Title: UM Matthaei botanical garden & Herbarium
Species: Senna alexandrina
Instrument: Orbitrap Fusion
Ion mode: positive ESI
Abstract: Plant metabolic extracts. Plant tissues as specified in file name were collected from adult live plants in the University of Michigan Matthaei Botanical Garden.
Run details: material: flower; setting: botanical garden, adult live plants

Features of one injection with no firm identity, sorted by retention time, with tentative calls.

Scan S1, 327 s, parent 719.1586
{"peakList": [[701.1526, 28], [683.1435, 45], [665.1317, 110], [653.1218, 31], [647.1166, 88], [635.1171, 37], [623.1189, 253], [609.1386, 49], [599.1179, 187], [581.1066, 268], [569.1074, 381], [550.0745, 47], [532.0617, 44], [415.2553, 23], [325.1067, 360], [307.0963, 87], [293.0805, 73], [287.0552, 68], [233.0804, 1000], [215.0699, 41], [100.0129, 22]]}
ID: Tentative composition C36H31O16+. Estimated probability 0.51.
Annotated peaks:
m/z 683.1435 C36H27O14+
m/z 665.1317 C36H25O13+
m/z 647.1166 C36H23O12+
m/z 623.1189 C34H23O12+
m/z 609.1386 C34H25O11+
m/z 599.1179 C32H23O12+
m/z 581.1066 C32H21O11+
m/z 569.1074 C31H21O11+
m/z 325.1067 C19H17O5+
m/z 307.0963 C19H15O4+
m/z 293.0805 C18H13O4+
m/z 287.0552 C15H11O6+
m/z 233.0804 C13H13O4+
m/z 215.0699 C13H11O3+

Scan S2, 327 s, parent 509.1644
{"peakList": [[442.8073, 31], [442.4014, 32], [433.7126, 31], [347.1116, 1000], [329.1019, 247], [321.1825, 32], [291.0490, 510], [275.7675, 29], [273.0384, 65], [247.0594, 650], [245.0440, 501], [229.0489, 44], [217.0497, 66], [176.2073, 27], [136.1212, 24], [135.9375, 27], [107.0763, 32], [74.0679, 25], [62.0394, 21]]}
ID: Tentative composition C22H30NaO12+. This scan alone may not settle the call. Estimated probability 0.54.
Annotated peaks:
m/z 347.1116 C16H20NaO7+
m/z 247.0594 C13H11O5+
m/z 245.0440 C13H9O5+
m/z 229.0489 C13H9O4+
m/z 217.0497 C12H9O4+

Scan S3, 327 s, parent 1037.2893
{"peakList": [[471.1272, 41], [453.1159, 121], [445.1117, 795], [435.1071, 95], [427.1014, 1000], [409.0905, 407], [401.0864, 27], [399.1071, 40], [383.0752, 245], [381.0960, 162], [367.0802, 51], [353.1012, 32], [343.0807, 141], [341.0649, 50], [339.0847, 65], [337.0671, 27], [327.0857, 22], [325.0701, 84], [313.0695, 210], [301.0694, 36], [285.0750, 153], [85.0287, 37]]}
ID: Tentative composition C50H53O24+. Estimated probability 0.65.
Annotated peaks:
m/z 471.1272 C24H23O10+
m/z 445.1117 C22H21O10+
m/z 435.1071 C24H19O8+
m/z 427.1014 C22H19O9+
m/z 409.0905 C22H17O8+
m/z 399.1071 C21H19O8+
m/z 383.0752 C20H15O8+
m/z 381.0960 C21H17O7+
m/z 367.0802 C20H15O7+
m/z 343.0807 C18H15O7+
m/z 341.0649 C18H13O7+
m/z 325.0701 C18H13O6+
m/z 313.0695 C17H13O6+
m/z 285.0750 C16H13O5+

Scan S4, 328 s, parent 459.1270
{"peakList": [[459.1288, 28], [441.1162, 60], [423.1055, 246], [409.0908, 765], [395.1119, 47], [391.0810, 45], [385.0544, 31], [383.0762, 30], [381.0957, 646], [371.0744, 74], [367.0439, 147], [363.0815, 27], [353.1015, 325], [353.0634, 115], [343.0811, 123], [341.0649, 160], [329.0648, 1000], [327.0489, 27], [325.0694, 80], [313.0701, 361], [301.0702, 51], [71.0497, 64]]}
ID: Tentative composition C23H23O10+. This scan alone may not settle the call. Estimated probability 0.50.
Annotated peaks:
m/z 459.1288 C23H23O10+ precursor
m/z 441.1162 C23H21O9+
m/z 409.0908 C22H17O8+
m/z 395.1119 C22H19O7+
m/z 391.0810 C22H15O7+
m/z 381.0957 C21H17O7+
m/z 353.1015 C20H17O6+
m/z 343.0811 C18H15O7+
m/z 341.0649 C18H13O7+
m/z 329.0648 C17H13O7+
m/z 325.0694 C18H13O6+
m/z 313.0701 C17H13O6+
m/z 301.0702 C16H13O6+
m/z 71.0497 C4H7O+

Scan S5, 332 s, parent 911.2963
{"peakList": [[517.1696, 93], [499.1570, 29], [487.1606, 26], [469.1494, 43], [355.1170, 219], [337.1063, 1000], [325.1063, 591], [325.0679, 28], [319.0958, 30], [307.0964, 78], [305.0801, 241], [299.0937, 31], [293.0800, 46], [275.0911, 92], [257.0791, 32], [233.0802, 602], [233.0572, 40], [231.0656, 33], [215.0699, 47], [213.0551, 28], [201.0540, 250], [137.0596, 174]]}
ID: Tentative composition C36H56NaO25+. Another ion of the same compound would help confirm this. Estimated probability 0.71.
Annotated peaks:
m/z 517.1696 C24H30NaO11+
m/z 307.0964 C19H15O4+
m/z 275.0911 C15H15O5+
m/z 233.0802 C13H13O4+
m/z 233.0572 C14H10NaO2+
m/z 215.0699 C13H11O3+
m/z 201.0540 C12H9O3+
m/z 137.0596 C8H9O2+

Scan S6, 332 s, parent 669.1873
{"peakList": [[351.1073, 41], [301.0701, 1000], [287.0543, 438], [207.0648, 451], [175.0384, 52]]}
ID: Formula candidates: C30H37O15S+ (score 0.23, explains 97%). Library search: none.

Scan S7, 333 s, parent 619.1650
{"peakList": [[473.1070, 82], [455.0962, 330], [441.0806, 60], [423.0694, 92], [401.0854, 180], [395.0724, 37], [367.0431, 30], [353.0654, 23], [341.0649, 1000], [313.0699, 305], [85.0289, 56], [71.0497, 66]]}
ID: Likely formula C29H30O15 ([M+H]+, ion C29H31O15+). Estimated probability 0.86.
Chance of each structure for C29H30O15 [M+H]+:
COC(=O)c1c(OC2OC(C)C(O)C(O)C2O)cc2cc3c(c(O)c2c1C)C(=O)C1(OC)C(=O)C=C(OC)C(O)C1(O)C3=O (in silico): 12%
other: 88%
Annotated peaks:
m/z 473.1070 C23H21O11+
m/z 455.0962 C23H19O10+
m/z 441.0806 C22H17O10+
m/z 423.0694 C22H15O9+
m/z 401.0854 C20H17O9+
m/z 341.0649 C18H13O7+
m/z 313.0699 C17H13O6+
m/z 85.0289 C4H5O2+
m/z 71.0497 C4H7O+

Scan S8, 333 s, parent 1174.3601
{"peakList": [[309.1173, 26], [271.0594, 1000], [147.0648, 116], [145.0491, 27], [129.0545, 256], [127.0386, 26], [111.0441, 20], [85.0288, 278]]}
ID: [2M+NH4]+ of C27H30O14; a weak lead is Rhoifolin, CC1OC(OC2C(Oc3cc(O)c4c(=O)cc(-c5ccc(O)cc5)oc4c3)OC(CO)C(O)C2O)C(O)C(O)C1O or something close to it. Another ion of the same compound would help confirm this. Estimated probability 0.57.
Annotated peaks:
m/z 271.0594 C15H11O5+
m/z 147.0648 C6H11O4+
m/z 129.0545 C6H9O3+
m/z 85.0288 C4H5O2+

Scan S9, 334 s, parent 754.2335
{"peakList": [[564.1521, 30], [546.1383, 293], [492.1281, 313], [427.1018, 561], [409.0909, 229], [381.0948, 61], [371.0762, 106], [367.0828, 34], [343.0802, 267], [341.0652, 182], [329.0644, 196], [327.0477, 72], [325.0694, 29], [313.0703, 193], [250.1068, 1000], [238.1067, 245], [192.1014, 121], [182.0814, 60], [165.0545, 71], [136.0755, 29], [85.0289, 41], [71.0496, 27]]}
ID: Tentative composition C37H40NO16+. Estimated probability 0.66.
Annotated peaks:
m/z 546.1383 C29H24NO10+
m/z 492.1281 C26H22NO9+
m/z 427.1018 C22H19O9+
m/z 409.0909 C22H17O8+
m/z 371.0762 C19H15O8+
m/z 343.0802 C18H15O7+
m/z 341.0652 C18H13O7+
m/z 329.0644 C17H13O7+
m/z 313.0703 C17H13O6+
m/z 250.1068 C13H16NO4+
m/z 238.1067 C12H16NO4+
m/z 192.1014 C11H14NO2+
m/z 182.0814 C9H12NO3+
m/z 165.0545 C9H9O3+
m/z 85.0289 C4H5O2+

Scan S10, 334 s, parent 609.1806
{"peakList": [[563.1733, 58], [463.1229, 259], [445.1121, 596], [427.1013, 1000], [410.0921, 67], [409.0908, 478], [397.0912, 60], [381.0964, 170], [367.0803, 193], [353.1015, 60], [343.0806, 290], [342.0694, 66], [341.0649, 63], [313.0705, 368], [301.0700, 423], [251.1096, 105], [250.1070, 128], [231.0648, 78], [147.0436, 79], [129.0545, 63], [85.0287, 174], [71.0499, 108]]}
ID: [M+H]+ of C28H32O15; a weak lead is COc1cc2oc(-c3ccc(O)c(O)c3)cc(=O)c2c(O)c1C1OC(CO)C(O)C(O)C1OC1OC(C)C(O)C(O)C1O or something close to it. Estimated probability 0.51.
Annotated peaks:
m/z 463.1229 C22H23O11+
m/z 445.1121 C22H21O10+
m/z 427.1013 C22H19O9+
m/z 397.0912 C21H17O8+
m/z 381.0964 C21H17O7+
m/z 367.0803 C20H15O7+
m/z 353.1015 C20H17O6+
m/z 343.0806 C18H15O7+
m/z 341.0649 C18H13O7+
m/z 313.0705 C17H13O6+
m/z 301.0700 C16H13O6+
m/z 231.0648 C13H11O4+
m/z 147.0436 C9H7O2+
m/z 129.0545 C6H9O3+
m/z 85.0287 C4H5O2+
m/z 71.0499 C4H7O+

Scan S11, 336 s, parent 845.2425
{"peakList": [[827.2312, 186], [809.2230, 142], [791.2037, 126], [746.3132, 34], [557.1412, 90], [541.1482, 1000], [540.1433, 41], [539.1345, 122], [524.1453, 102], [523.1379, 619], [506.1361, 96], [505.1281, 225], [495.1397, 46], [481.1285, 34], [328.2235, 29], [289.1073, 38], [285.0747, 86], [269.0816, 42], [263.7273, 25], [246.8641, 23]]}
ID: Mass differences fit H2O to 827.2312, 2 H2O to 809.2230. No confident formula. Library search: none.

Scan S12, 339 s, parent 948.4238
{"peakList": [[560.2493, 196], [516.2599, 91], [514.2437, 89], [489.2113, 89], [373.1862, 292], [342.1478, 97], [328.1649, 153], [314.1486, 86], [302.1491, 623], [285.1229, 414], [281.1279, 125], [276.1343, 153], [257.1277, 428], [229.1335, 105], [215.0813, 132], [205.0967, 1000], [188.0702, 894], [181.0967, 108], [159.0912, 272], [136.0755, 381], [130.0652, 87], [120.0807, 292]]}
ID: Likely formula C49H57N9O11 ([M+H]+, ion C49H58N9O11+). Estimated probability 0.86.
Annotated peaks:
m/z 285.1229 C16H17N2O3+
m/z 281.1279 C17H17N2O2+
m/z 276.1343 C14H18N3O3+
m/z 257.1277 C15H17N2O2+
m/z 229.1335 C14H17N2O+
m/z 215.0813 C12H11N2O2+
m/z 205.0967 C11H13N2O2+
m/z 188.0702 C11H10NO2+
m/z 181.0967 C9H13N2O2+
m/z 159.0912 C10H11N2+
m/z 136.0755 C8H10NO+
m/z 130.0652 C9H8N+
m/z 120.0807 C8H10N+

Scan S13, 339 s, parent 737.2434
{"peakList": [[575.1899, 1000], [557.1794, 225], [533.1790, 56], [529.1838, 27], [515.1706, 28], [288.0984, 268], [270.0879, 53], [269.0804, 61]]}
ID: Mass differences fit C6H10O5 to 575.1899, C6H12O6 to 557.1794. Formula candidates: C38H41O15+ (score 0.69, explains 100%). Top candidate: [M+H]+ of C38H40O15. If C38H41O15+: fragment formulas: 575.1899 C32H31O10+, 557.1794 C32H29O9+, 533.1790 C30H29O9+, 269.0804 C16H13O4+. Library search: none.

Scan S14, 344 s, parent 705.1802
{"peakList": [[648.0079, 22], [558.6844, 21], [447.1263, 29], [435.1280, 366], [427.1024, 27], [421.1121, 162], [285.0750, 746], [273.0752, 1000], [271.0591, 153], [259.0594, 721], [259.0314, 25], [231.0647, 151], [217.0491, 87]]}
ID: Formula candidates: C28H37N2O17S+ (score 0.20, explains 92%). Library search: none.

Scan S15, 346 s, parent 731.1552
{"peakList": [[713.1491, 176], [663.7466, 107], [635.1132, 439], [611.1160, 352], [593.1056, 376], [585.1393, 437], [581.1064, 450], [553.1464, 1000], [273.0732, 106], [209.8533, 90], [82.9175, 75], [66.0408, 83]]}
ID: Formula candidates: C32H31N2O18+ (score 0.23, explains 81%). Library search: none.
